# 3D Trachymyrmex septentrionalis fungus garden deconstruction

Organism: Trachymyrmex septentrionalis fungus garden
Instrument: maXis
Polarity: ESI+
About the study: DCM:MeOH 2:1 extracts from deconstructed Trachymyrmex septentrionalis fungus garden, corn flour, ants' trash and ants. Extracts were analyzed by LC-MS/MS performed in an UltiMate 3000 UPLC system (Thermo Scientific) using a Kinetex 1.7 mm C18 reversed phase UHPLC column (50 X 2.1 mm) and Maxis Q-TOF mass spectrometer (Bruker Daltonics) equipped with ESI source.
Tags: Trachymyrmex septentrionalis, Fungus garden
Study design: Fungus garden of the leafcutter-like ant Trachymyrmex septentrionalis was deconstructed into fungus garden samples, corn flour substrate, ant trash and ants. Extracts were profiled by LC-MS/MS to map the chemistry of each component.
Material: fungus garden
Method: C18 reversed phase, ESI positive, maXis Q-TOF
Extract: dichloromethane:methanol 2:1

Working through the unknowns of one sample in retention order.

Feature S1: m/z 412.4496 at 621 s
strong (>30%): 282.316 [C19H40N+] 284.332 [C19H42N+] 300.327 [C19H42NO+]
medium (5-30%): 283.319 285.336 301.327 310.348 [C21H44N+] 410.470 412.453 [C27H58NO+ precursor]
weak (<5%): 156.173 170.190 198.222 212.235 216.237 226.255 254.285 256.261 268.302 282.241 302.329 312.371 410.439
Annotation?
Best ion formula, uncertain: C27H58NO+. Estimated probability 0.74.

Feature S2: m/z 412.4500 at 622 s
strong (>30%): 282.315 [C19H40N+] 284.330 [C19H42N+] 300.327 [C19H42NO+]
medium (5-30%): 283.322 285.333 301.328 410.466 412.447
weak (<5%): 100.116 119.086 142.163 170.189 212.235 216.232 254.284 268.299 302.323 310.347 [C21H44N+] 328.349 338.379 340.393 [C23H50N+ (loss of C4H8O)] 352.400
Best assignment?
Best ion formula, uncertain: C27H58NO+. Estimated probability 0.74.

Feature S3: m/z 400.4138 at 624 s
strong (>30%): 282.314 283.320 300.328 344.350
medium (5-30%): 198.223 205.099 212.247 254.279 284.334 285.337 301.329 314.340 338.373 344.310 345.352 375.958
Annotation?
Best ion formula, uncertain: C25H54NO2+. This scan alone may not settle the call.

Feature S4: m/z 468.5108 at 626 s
strong (>30%): 338.378 [C23H48N+] 356.389 [C23H50NO+]
medium (5-30%): 121.097 142.120 268.295 272.296 [C17H38NO+] 282.327 311.285 327.258 339.387 340.390 357.393 384.411 450.424 465.284 466.496 466.533
weak (<5%): 178.167
What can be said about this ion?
Best ion formula, uncertain: C31H66NO+. Estimated probability 0.52.

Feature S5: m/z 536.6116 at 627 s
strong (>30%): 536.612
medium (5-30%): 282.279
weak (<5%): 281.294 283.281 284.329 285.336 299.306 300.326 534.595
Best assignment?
Best ion formula, uncertain: C37H78N+.

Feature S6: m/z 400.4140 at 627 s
strong (>30%): 282.316 [C19H40N+] 344.351
medium (5-30%): 160.958 237.111 238.113 269.304 283.320 284.327 296.333 [C20H42N+] 301.333 333.955 398.348 398.413
weak (<5%): 142.159 [C9H20N+] 300.334 339.372 398.244
Best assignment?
The ion is C25H54NO2+. This scan alone may not settle the call. Estimated probability 0.91.
Structure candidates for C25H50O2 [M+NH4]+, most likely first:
- 0.13 Pentacosanoic acid, CCCCCCCCCCCCCCCCCCCCCCCCC(=O)O
- 0.04 Methyl tetracosanoate, CCCCCCCCCCCCCCCCCCCCCCCC(=O)OC
- 0.03 Stearyl heptanoate, CCCCCCCCCCCCCCCCCCOC(=O)CCCCCC
- 0.80 none of these

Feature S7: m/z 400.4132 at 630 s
strong (>30%): 282.315 [C19H40N+]
medium (5-30%): 283.309 284.313 300.317 344.352 [C21H46NO2+ (loss of C4H8)] 345.355
weak (<5%): 284.341 285.348 398.183
Identity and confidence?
Best ion formula, uncertain: C25H54NO2+. This scan alone may not settle the call. Estimated probability 0.75.
Structure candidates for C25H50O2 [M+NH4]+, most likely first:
- 0.10 Pentacosanoic acid, CCCCCCCCCCCCCCCCCCCCCCCCC(=O)O
- 0.03 Methyl tetracosanoate, CCCCCCCCCCCCCCCCCCCCCCCC(=O)OC
- 0.87 none of these

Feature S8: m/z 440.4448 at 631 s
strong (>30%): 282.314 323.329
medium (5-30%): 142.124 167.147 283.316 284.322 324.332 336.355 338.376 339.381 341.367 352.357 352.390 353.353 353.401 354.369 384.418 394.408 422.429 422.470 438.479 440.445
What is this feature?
Best ion formula, uncertain: C28H58NO2+. This scan alone may not settle the call.
